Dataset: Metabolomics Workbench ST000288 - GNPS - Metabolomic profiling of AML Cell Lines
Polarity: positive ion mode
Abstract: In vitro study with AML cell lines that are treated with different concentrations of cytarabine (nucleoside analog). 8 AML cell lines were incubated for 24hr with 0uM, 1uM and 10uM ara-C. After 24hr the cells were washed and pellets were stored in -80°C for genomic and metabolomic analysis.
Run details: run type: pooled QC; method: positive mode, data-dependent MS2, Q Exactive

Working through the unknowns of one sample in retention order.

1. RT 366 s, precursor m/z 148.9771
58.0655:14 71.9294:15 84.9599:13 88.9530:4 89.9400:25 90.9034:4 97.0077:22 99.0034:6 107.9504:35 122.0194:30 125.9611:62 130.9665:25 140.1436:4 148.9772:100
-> Reads as iron adduct ion (FeC2H7NO3+).

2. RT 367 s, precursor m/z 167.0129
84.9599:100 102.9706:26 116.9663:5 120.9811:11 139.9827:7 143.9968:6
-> Likely inorganic or metal-containing ion.

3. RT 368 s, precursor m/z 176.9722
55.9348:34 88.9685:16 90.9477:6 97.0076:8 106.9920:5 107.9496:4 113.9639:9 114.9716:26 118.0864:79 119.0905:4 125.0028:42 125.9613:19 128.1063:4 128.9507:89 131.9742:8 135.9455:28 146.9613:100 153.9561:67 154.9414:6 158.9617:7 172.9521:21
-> Likely inorganic or metal-containing ion.

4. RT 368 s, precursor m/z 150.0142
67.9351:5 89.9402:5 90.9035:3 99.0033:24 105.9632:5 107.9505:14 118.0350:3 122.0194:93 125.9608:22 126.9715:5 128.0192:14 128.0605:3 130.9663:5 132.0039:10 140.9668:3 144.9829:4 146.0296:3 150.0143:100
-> Precursor loses H2O to 132.0039, CO to 122.0194.

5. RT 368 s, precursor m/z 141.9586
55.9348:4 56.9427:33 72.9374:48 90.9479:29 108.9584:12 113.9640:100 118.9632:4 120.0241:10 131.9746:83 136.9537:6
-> Likely inorganic or metal-containing ion.

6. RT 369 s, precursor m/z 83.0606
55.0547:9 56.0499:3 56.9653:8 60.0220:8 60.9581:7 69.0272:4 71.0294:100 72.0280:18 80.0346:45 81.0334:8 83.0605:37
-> Likely formula C4H6N2 ([M+H]+, ion C4H7N2+). Some main peaks are unassigned, so the spectrum may be mixed.

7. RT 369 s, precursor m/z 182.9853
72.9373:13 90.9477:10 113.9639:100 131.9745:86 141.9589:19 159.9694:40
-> Likely inorganic or metal-containing ion.

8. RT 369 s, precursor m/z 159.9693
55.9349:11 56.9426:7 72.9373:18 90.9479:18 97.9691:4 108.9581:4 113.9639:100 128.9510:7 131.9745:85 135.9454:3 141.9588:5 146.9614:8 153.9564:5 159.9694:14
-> Likely inorganic or metal-containing ion.

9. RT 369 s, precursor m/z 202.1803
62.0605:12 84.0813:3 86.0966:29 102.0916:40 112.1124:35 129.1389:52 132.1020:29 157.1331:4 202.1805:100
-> Composition C11H24NO2+; not identified further.
Assigned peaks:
- 62.0605 C2H8NO+ (C9H16O lost)
- 84.0813 C5H10N+ (C6H14O2 lost)
- 86.0966 C5H12N+ (C6H12O2 lost)
- 102.0916 C5H12NO+ (C6H12O lost)
- 112.1124 C7H14N+ (C4H10O2 lost)
- 132.1020 C6H14NO2+ (C5H10 lost)
- 202.1805 C11H24NO2+ precursor
Possible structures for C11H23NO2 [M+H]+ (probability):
- 4-Hydroxy-1-(2-hydroxyethyl)-2,2,6,6-tetramethylpiperidine, CC1(C)CC(O)CC(C)(C)N1CCO (0.41)
- not listed (0.59)

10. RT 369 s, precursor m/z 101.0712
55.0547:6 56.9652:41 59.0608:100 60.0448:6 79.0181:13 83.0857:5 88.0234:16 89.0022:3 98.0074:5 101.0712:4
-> Ion formula probably C4H9N2O+. Another ion of the same compound would help confirm this.
Assigned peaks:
- 59.0608 C2H7N2+ (C2H2O lost)
- 60.0448 C2H6NO+ (C2H3N lost)
- 101.0712 C4H9N2O+ precursor

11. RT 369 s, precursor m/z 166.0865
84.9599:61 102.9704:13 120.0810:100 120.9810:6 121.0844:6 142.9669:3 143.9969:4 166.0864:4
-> Likely Phenylalanine, NC(Cc1ccccc1)C(=O)O (C9H11NO2, [M+H]+).
Assigned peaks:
- 120.0810 C8H10N+ phenylalanine immonium
- 166.0864 C9H12NO2+ precursor
Possible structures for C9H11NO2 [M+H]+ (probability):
- Phenylalanine, NC(Cc1ccccc1)C(=O)O (0.83)
- not listed (0.17)

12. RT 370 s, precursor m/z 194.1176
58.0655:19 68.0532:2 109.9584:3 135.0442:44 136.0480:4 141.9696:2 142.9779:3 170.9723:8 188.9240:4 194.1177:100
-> [M]+ of C11H16NO2; best candidate, uncertain: (4-carboxyphenyl)methyl-trimethylazanium, C[N+](C)(C)Cc1ccc(C(=O)O)cc1. This scan alone may not settle the call.
Assigned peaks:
- 58.0655 C3H8N+ (C8H8O2 lost)
- 135.0442 C8H7O2+ (C3H9N lost)
- 194.1177 C11H16NO2+ precursor
Possible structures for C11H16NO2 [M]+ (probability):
- (4-carboxyphenyl)methyl-trimethylazanium, C[N+](C)(C)Cc1ccc(C(=O)O)cc1 (0.62)
- (3-carboxyphenyl)methyl-trimethylazanium, C[N+](C)(C)Cc1cccc(C(=O)O)c1 (0.03)
- not listed (0.35)

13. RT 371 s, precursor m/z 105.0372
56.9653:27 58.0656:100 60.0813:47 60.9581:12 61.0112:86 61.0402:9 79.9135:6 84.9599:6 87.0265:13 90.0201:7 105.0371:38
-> Ion formula probably C4H9OS+. The call may need more than this one scan.

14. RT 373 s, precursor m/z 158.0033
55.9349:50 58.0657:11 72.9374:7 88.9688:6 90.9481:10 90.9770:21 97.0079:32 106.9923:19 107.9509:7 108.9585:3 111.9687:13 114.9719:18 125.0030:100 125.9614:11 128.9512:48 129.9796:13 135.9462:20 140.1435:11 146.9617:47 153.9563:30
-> Likely inorganic or metal-containing ion.

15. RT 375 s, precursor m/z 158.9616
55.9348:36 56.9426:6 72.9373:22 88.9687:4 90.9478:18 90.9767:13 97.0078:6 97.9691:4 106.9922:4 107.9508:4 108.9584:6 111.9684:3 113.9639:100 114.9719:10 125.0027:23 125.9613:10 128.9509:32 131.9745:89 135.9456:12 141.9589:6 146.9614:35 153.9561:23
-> Likely inorganic or metal-containing ion.

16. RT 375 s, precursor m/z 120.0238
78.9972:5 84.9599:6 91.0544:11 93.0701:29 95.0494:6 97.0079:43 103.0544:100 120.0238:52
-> Unknown.

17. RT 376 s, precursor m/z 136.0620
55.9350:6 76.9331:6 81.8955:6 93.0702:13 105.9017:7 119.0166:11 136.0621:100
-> Ion formula probably C5H6N5+.

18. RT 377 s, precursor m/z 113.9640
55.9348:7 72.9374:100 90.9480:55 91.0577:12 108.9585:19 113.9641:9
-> Reads as iron adduct ion (FeC2H4NO+).

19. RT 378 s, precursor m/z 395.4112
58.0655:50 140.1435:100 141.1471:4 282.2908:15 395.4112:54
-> Likely HALS: 61260-55-7, CC1(C)CC(NCCCCCCNC2CC(C)(C)NC(C)(C)C2)CC(C)(C)N1 (C24H50N4, [M+H]+).
Assigned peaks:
- 58.0655 C3H8N+
- 140.1435 C9H18N+
- 282.2908 C17H36N3+ (C7H15N lost)
- 395.4112 C24H51N4+ precursor
Possible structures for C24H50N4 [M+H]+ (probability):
- HALS: 61260-55-7, CC1(C)CC(NCCCCCCNC2CC(C)(C)NC(C)(C)C2)CC(C)(C)N1 (0.79)
- CC1NC(C)(C)CC(NCCCCCCNC2CC(C)(C)NC(C)C2C)C1C (0.03)
- CCCCCC(N)N(C1CC(C)(C)NC(C)(C)C1)C1CC(C)(C)NC(C)(C)C1 (0.03)
- not listed (0.15)
